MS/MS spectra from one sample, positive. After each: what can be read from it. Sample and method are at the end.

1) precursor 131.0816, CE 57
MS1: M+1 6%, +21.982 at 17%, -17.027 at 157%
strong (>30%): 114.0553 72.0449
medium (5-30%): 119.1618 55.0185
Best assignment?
Likely formula C5H10N2O2 ([M+H]+, ion C5H11N2O2+). Confidence 0.88. It comes off at 55 s.
Candidates for C5H10N2O2 [M+H]+, with the chance of each: 3-acetamidopropanamide, CC(=O)NCCC(N)=O 0.11 | not listed 0.89
Peak assignments: 114.0553 C5H8NO2+ (loss of NH3) | 72.0449 C3H6NO+ (loss of C2H5NO) | 55.0185 C3H3O+ (loss of C2H8N2O)

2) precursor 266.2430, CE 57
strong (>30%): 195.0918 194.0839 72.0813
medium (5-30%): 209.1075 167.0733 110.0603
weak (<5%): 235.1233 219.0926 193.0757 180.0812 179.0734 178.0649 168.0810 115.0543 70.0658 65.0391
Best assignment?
No annotation. The spectrum may be mixed. It comes off at 71 s.

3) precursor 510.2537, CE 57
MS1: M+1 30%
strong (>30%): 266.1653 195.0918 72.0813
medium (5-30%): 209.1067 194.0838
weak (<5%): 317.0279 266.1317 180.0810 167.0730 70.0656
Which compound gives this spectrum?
By mass alone: 72.0813 C4H10N+. It comes off at 70 s.

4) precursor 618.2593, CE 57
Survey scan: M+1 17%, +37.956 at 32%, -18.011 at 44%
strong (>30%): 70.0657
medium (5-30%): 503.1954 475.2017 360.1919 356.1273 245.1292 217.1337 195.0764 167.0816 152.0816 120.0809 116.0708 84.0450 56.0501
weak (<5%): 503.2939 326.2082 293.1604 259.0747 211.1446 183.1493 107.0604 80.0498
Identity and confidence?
Likely formula C29H39N5O8S ([M+H]+, ion C29H40N5O8S+). Confidence 0.73. It comes off at 142 s.
Peak assignments: 475.2017 C23H31N4O5S+ (loss of C6H9NO3) | 245.1292 C14H17N2O2+ | 217.1337 C13H17N2O+ | 195.0764 C9H11N2O3+ | 167.0816 C8H11N2O2+ | 152.0816 C7H10N3O+ | 120.0809 C8H10N+ | 116.0708 C5H10NO2+ | 84.0450 C4H6NO+ | 70.0657 C4H8N+ | 56.0501 C3H6N+

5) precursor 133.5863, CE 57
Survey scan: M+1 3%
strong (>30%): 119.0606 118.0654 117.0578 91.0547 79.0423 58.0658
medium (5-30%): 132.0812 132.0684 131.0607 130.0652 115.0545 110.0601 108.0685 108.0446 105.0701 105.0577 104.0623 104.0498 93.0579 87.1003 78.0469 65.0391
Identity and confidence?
No annotation. It comes off at 62 s.

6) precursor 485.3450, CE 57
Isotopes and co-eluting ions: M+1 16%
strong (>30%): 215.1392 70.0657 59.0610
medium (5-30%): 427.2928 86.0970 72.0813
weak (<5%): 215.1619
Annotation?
By mass alone: 86.0970 C5H12N+, 72.0813 C4H10N+, 70.0657 C4H8N+, 59.0610 C2H7N2+. Possible markers: 70.0657 (proline immonium). Formula candidates: C23H45N6O5+ 0.21. It comes off at 128 s.

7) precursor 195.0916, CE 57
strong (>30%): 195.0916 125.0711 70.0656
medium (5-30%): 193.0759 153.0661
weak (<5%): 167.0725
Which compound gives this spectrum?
Best ion formula, uncertain: C13H11N2+. The spectrum may be mixed. It comes off at 67 s.

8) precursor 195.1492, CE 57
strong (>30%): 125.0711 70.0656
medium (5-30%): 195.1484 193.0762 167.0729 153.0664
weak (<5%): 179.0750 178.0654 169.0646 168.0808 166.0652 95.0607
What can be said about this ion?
Ion formula C11H19N2O+; adduct and structure open. This scan alone may not settle the call. Confidence 0.94. The spectrum may be mixed. It comes off at 66 s.
Peak assignments: 195.1484 C11H19N2O+ precursor | 125.0711 C6H9N2O+ (loss of C5H10) | 70.0656 C4H8N+ (loss of C7H11NO)

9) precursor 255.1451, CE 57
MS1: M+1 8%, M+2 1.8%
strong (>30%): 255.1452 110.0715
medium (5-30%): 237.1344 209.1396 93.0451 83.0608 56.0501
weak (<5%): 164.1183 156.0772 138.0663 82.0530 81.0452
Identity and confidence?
Tentatively valylhistidine, CC(C)C(N)C(=O)NC(Cc1cnc[nH]1)C(=O)O or a related isomer (C11H18N4O3, [M+H]+). Likely class: Carboxylic acids and derivatives. Confidence 0.69. It comes off at 168 s.
Candidates for C11H18N4O3 [M+H]+, with the chance of each: valylhistidine, CC(C)C(N)C(=O)NC(Cc1cnc[nH]1)C(=O)O 0.69 | not listed 0.31
Peak assignments: 255.1452 C11H19N4O3+ precursor | 237.1344 C11H17N4O2+ (loss of H2O) | 209.1396 C10H17N4O+ (loss of CH2O2) | 156.0772 C6H10N3O2+ (loss of C5H9NO) | 138.0663 C6H8N3O+ (loss of C5H11NO2) | 110.0715 C5H8N3+ (loss of C6H11NO3) | 93.0451 C5H5N2+ (loss of C6H14N2O3) | 83.0608 C4H7N2+ (loss of C7H12N2O3) | 56.0501 C3H6N+ (loss of C8H13N3O3)

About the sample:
MS platform: Thermo Q Exactive HF hybrid Orbitrap
Preparation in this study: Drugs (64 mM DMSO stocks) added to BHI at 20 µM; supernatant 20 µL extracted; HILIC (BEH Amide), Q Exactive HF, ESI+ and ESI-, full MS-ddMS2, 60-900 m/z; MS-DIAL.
Sample metadata: treatment: Mirtazapine; material: bacterial growth medium; run type: medium control; dose: 20 µM; medium: Brain Heart Infusion
Project: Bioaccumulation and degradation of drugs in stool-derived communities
